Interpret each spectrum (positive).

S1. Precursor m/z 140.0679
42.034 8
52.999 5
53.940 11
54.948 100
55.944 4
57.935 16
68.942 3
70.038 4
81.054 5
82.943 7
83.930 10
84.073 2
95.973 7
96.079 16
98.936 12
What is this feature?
Ion formula probably C5H11NNaO2+. The call may need more than this one scan. Some main peaks are unassigned, so the spectrum may be mixed.

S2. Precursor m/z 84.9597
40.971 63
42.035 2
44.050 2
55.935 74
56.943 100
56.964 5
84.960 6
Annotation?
Likely inorganic or metal-containing ion. Estimated probability 0.80.

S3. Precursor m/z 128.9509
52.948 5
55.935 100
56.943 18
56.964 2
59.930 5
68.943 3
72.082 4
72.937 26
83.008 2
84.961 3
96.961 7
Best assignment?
Likely inorganic or metal-containing ion. Estimated probability 0.80.

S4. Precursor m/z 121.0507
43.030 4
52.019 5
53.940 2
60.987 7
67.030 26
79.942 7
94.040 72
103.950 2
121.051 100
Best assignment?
[M+H]+ of C5H4N4, probably Purine, c1ncc2nc[nH]c2n1. Likely class: Diazines. Estimated probability 0.80.
Peak assignments: 52.019: C3H2N+ (loss of C2H3N3) | 67.030: C3H3N2+ (loss of C2H2N2) | 94.040: C4H4N3+ (loss of HCN) | 121.051: C5H5N4+ (precursor)
Possible structures for C5H4N4 [M+H]+ (probability): Purine, c1ncc2nc[nH]c2n1 80% | 4-aminopyrimidine-5-carbonitrile, N#Cc1cncnc1N 4% | 1H-pyrrolo[2,3-d]imidazol-5-imine, N=C1C=c2[nH]cnc2=N1 3% | something else 13%

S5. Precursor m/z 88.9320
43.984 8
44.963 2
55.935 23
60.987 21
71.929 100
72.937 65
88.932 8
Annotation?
Likely inorganic or metal-containing ion. Estimated probability 0.80.

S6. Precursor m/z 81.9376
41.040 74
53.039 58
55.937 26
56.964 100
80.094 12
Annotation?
Likely inorganic or metal-containing ion. This scan alone may not settle the call. Estimated probability 0.78.

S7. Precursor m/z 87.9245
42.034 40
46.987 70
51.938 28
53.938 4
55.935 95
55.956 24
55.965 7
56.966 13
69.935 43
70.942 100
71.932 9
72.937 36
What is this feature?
Likely inorganic or metal-containing ion. Estimated probability 0.80.

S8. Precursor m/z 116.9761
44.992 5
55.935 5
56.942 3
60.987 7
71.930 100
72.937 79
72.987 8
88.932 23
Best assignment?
Likely inorganic or metal-containing ion. Estimated probability 0.80.

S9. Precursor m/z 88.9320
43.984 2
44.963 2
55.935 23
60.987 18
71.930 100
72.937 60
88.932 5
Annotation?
Likely inorganic or metal-containing ion. Estimated probability 0.80.

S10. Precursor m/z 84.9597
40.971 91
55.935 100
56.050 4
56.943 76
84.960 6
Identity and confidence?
Likely inorganic or metal-containing ion. Estimated probability 0.80.

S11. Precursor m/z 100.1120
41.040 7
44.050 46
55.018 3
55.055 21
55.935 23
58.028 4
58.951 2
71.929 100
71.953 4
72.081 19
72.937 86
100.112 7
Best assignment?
Likely formula C6H13N ([M+H]+, ion C6H14N+). Some main peaks are unassigned, so the spectrum may be mixed.

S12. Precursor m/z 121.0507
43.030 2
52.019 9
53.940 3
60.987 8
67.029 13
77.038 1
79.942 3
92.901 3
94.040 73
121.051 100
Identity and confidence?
[M+H]+ of C5H4N4, probably Purine, c1ncc2nc[nH]c2n1. Likely class: Diazines. Estimated probability 0.80.
Peak assignments: 52.019: C3H2N+ (loss of C2H3N3) | 67.029: C3H3N2+ (loss of C2H2N2) | 94.040: C4H4N3+ (loss of HCN) | 121.051: C5H5N4+ (precursor)
Possible structures for C5H4N4 [M+H]+ (probability): Purine, c1ncc2nc[nH]c2n1 80% | 4-aminopyrimidine-5-carbonitrile, N#Cc1cncnc1N 4% | 1H-pyrrolo[2,3-d]imidazol-5-imine, N=C1C=c2[nH]cnc2=N1 3% | something else 13%

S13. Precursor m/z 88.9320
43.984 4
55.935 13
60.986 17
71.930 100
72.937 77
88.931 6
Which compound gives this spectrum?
Likely inorganic or metal-containing ion. Estimated probability 0.80.

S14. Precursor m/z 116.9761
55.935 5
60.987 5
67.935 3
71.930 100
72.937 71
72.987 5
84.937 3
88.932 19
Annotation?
Likely inorganic or metal-containing ion. Estimated probability 0.80.

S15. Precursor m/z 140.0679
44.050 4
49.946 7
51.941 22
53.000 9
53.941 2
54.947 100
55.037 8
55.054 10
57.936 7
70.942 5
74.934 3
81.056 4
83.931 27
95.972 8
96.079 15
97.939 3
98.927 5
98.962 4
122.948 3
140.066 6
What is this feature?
Losses from the precursor: CO2 to 96.079. Low-mass fragments fit 55.054 C4H7+. Formula: undetermined. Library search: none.

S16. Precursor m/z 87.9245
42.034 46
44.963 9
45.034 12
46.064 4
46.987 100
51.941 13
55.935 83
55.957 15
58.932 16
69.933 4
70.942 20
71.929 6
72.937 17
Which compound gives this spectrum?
Likely inorganic or metal-containing ion. Estimated probability 0.80.

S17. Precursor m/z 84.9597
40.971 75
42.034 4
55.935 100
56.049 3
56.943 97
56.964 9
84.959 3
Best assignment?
Likely inorganic or metal-containing ion. Estimated probability 0.80.

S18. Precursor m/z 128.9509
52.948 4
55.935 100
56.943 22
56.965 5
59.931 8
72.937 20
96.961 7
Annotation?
Likely inorganic or metal-containing ion. Estimated probability 0.80.

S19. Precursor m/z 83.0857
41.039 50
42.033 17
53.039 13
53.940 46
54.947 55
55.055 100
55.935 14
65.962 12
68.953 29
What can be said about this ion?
The ion is C6H11+. Another ion of the same compound would help confirm this.

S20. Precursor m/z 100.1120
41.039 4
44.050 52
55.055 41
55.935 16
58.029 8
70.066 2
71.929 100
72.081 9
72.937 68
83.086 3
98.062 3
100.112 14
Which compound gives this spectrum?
Likely formula C6H13N ([M+H]+, ion C6H14N+). Some main peaks are unassigned, so the spectrum may be mixed.

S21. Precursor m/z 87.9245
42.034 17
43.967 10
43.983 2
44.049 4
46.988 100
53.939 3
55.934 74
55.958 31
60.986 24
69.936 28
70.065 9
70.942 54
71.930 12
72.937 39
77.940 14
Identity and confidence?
Likely inorganic or metal-containing ion. Estimated probability 0.80.

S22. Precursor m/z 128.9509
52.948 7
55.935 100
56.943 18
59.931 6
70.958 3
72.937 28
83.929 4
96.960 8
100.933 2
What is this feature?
Likely inorganic or metal-containing ion. Estimated probability 0.80.

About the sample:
Organism: Homo sapiens
Instrument: 6545 Q-TOF LC/MS
Project: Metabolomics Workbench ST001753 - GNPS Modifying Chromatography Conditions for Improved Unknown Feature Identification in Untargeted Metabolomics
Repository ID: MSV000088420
